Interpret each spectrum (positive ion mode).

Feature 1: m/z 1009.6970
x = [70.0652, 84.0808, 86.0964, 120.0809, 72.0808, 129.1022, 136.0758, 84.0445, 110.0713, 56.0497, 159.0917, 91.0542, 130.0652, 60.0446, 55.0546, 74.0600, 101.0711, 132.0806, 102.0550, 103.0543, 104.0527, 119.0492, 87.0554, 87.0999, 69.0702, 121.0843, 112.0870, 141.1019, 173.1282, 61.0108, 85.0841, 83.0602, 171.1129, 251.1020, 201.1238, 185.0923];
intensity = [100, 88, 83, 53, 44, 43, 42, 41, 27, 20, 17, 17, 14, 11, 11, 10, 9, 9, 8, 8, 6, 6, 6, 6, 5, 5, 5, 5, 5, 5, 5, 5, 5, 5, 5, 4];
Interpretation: By mass alone: 159.0917 C10H11N2+, 136.0758 C8H10NO+, 132.0806 C9H10N+, 130.0652 C9H8N+, 129.1022 C6H13N2O+, 120.0809 C8H10N+, 112.0870 C5H10N3+, 110.0713 C5H8N3+, 103.0543 C8H7+, 102.0550 C4H8NO2+, 101.0711 C4H9N2O+, 91.0542 C7H7+, 87.0554 C3H7N2O+, 86.0964 C5H12N+, 84.0808 C5H10N+, 84.0445 C4H6NO+, 74.0600 C3H8NO+, 72.0808 C4H10N+, 70.0652 C4H8N+, 69.0702 C5H9+, 60.0446 C2H6NO+, 56.0497 C3H6N+, 55.0546 C4H7+. Possible markers: 159.0917 (tryptophan immonium), 136.0758 (tyrosine immonium), 120.0809 (phenylalanine immonium). RT = 5.5 min

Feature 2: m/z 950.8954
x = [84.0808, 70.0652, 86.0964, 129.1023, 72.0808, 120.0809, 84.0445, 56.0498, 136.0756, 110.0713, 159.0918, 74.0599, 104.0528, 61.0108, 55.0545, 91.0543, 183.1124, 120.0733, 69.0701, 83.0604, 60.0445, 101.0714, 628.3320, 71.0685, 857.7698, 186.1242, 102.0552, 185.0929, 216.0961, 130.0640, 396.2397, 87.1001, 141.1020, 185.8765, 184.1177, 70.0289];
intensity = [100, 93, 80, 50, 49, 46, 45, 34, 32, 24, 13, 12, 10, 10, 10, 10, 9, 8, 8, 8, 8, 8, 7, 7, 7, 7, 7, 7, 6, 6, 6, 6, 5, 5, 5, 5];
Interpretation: By mass alone: 159.0918 C10H11N2+, 136.0756 C8H10NO+, 129.1023 C6H13N2O+, 120.0809 C8H10N+, 110.0713 C5H8N3+, 102.0552 C4H8NO2+, 101.0714 C4H9N2O+, 91.0543 C7H7+, 86.0964 C5H12N+, 84.0808 C5H10N+, 84.0445 C4H6NO+, 83.0604 C4H7N2+, 74.0599 C3H8NO+, 72.0808 C4H10N+, 70.0652 C4H8N+, 70.0289 C3H4NO+, 69.0701 C5H9+, 60.0445 C2H6NO+, 56.0498 C3H6N+, 55.0545 C4H7+. Possible markers: 136.0756 (tyrosine immonium), 120.0809 (phenylalanine immonium), 110.0713 (histidine immonium). RT = 5.6 min

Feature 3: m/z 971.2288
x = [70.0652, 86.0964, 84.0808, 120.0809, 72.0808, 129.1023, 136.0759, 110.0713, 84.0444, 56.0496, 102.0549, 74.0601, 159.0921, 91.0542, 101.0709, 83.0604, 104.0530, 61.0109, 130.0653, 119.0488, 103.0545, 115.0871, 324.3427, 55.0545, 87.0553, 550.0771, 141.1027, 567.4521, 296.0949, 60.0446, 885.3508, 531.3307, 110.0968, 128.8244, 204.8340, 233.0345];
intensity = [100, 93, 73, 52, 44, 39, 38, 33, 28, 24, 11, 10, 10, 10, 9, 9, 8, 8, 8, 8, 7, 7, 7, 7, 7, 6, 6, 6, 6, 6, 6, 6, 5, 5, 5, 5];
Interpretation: By mass alone: 159.0921 C10H11N2+, 141.1027 C7H13N2O+, 136.0759 C8H10NO+, 130.0653 C9H8N+, 129.1023 C6H13N2O+, 120.0809 C8H10N+, 115.0871 C5H11N2O+, 110.0968 C7H12N+, 110.0713 C5H8N3+, 103.0545 C8H7+, 102.0549 C4H8NO2+, 101.0709 C4H9N2O+, 91.0542 C7H7+, 87.0553 C3H7N2O+, 86.0964 C5H12N+, 84.0808 C5H10N+, 84.0444 C4H6NO+, 83.0604 C4H7N2+, 74.0601 C3H8NO+, 72.0808 C4H10N+, 70.0652 C4H8N+, 60.0446 C2H6NO+, 56.0496 C3H6N+, 55.0545 C4H7+. Possible markers: 136.0759 (tyrosine immonium), 120.0809 (phenylalanine immonium), 110.0713 (histidine immonium). RT = 5.6 min

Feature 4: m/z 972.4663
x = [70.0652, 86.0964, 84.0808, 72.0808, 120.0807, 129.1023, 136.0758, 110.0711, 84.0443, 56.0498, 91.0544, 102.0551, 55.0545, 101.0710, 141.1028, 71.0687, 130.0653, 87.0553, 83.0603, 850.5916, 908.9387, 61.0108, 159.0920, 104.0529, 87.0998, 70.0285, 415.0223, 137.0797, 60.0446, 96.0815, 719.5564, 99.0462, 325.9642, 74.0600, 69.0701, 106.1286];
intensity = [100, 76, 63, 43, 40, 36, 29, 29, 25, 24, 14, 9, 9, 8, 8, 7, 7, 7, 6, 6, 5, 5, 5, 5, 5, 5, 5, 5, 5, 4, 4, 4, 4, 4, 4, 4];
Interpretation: By mass alone: 159.0920 C10H11N2+, 141.1028 C7H13N2O+, 136.0758 C8H10NO+, 130.0653 C9H8N+, 129.1023 C6H13N2O+, 120.0807 C8H10N+, 110.0711 C5H8N3+, 102.0551 C4H8NO2+, 101.0710 C4H9N2O+, 91.0544 C7H7+, 87.0553 C3H7N2O+, 86.0964 C5H12N+, 84.0808 C5H10N+, 84.0443 C4H6NO+, 83.0603 C4H7N2+, 72.0808 C4H10N+, 70.0652 C4H8N+, 56.0498 C3H6N+, 55.0545 C4H7+. Possible markers: 136.0758 (tyrosine immonium), 120.0807 (phenylalanine immonium), 110.0711 (histidine immonium). RT = 5.6 min

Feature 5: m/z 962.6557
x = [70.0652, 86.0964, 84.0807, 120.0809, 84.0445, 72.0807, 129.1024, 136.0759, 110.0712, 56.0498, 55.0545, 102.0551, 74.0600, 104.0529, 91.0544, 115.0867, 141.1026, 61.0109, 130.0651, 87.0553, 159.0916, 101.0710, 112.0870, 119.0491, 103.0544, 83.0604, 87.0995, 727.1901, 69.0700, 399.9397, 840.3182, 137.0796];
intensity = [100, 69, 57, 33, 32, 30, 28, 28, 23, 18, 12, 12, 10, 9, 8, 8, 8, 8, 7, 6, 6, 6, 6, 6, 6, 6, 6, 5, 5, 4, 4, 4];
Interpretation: By mass alone: 159.0916 C10H11N2+, 141.1026 C7H13N2O+, 136.0759 C8H10NO+, 130.0651 C9H8N+, 129.1024 C6H13N2O+, 120.0809 C8H10N+, 115.0867 C5H11N2O+, 112.0870 C5H10N3+, 110.0712 C5H8N3+, 103.0544 C8H7+, 102.0551 C4H8NO2+, 101.0710 C4H9N2O+, 91.0544 C7H7+, 87.0553 C3H7N2O+, 86.0964 C5H12N+, 84.0807 C5H10N+, 84.0445 C4H6NO+, 83.0604 C4H7N2+, 74.0600 C3H8NO+, 72.0807 C4H10N+, 70.0652 C4H8N+, 56.0498 C3H6N+, 55.0545 C4H7+. Possible markers: 136.0759 (tyrosine immonium), 120.0809 (phenylalanine immonium), 110.0712 (histidine immonium). RT = 5.5 min

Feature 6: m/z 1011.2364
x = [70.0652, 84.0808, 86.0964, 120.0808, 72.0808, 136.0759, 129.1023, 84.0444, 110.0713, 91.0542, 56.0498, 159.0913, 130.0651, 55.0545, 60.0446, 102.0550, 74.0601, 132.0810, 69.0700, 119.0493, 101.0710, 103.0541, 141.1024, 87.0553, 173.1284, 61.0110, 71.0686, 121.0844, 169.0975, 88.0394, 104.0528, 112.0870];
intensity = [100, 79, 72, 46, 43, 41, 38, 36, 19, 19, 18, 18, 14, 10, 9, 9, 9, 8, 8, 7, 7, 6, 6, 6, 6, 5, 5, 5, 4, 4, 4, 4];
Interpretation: By mass alone: 173.1284 C8H17N2O2+, 159.0913 C10H11N2+, 141.1024 C7H13N2O+, 136.0759 C8H10NO+, 132.0810 C9H10N+, 130.0651 C9H8N+, 129.1023 C6H13N2O+, 120.0808 C8H10N+, 110.0713 C5H8N3+, 103.0541 C8H7+, 102.0550 C4H8NO2+, 101.0710 C4H9N2O+, 91.0542 C7H7+, 87.0553 C3H7N2O+, 86.0964 C5H12N+, 84.0808 C5H10N+, 84.0444 C4H6NO+, 74.0601 C3H8NO+, 72.0808 C4H10N+, 70.0652 C4H8N+, 69.0700 C5H9+, 60.0446 C2H6NO+, 56.0498 C3H6N+, 55.0545 C4H7+. Possible markers: 159.0913 (tryptophan immonium), 136.0759 (tyrosine immonium), 120.0808 (phenylalanine immonium). RT = 5.5 min

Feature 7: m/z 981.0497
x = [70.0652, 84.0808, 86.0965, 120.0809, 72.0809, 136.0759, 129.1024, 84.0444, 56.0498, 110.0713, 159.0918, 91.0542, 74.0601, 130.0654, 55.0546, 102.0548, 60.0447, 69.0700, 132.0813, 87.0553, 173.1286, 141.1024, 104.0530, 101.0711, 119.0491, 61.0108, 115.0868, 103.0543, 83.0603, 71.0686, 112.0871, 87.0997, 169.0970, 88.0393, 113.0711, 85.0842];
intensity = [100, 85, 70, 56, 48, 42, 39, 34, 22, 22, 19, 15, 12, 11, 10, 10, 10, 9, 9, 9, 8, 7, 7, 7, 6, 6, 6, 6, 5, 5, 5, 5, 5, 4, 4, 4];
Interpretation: By mass alone: 173.1286 C8H17N2O2+, 159.0918 C10H11N2+, 141.1024 C7H13N2O+, 136.0759 C8H10NO+, 132.0813 C9H10N+, 130.0654 C9H8N+, 129.1024 C6H13N2O+, 120.0809 C8H10N+, 115.0868 C5H11N2O+, 112.0871 C5H10N3+, 110.0713 C5H8N3+, 103.0543 C8H7+, 102.0548 C4H8NO2+, 101.0711 C4H9N2O+, 91.0542 C7H7+, 87.0553 C3H7N2O+, 86.0965 C5H12N+, 84.0808 C5H10N+, 84.0444 C4H6NO+, 83.0603 C4H7N2+, 74.0601 C3H8NO+, 72.0809 C4H10N+, 70.0652 C4H8N+, 69.0700 C5H9+, 60.0447 C2H6NO+, 56.0498 C3H6N+, 55.0546 C4H7+. Possible markers: 159.0918 (tryptophan immonium), 136.0759 (tyrosine immonium), 120.0809 (phenylalanine immonium). RT = 5.5 min

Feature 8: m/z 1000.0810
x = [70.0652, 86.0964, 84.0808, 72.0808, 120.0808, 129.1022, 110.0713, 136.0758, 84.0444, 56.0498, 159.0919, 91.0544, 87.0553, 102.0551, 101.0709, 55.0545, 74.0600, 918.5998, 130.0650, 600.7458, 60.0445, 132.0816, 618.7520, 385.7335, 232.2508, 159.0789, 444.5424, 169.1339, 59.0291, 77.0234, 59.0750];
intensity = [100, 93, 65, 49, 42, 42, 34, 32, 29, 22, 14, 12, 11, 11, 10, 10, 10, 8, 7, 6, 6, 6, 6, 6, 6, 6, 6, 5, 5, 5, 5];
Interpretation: By mass alone: 169.1339 C9H17N2O+, 159.0919 C10H11N2+, 136.0758 C8H10NO+, 130.0650 C9H8N+, 129.1022 C6H13N2O+, 120.0808 C8H10N+, 110.0713 C5H8N3+, 102.0551 C4H8NO2+, 101.0709 C4H9N2O+, 91.0544 C7H7+, 87.0553 C3H7N2O+, 86.0964 C5H12N+, 84.0808 C5H10N+, 84.0444 C4H6NO+, 77.0234 C2H5O3+, 74.0600 C3H8NO+, 72.0808 C4H10N+, 70.0652 C4H8N+, 60.0445 C2H6NO+, 56.0498 C3H6N+, 55.0545 C4H7+. Possible markers: 136.0758 (tyrosine immonium), 120.0808 (phenylalanine immonium), 110.0713 (histidine immonium). RT = 5.6 min

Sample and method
Source: Mus musculus
Acquired on: Q Exactive
Method: Q Exactive
Strain: C57BL/6J
Material: feces
Dataset: Hyperglycemic Gut Antibiotic Resilience
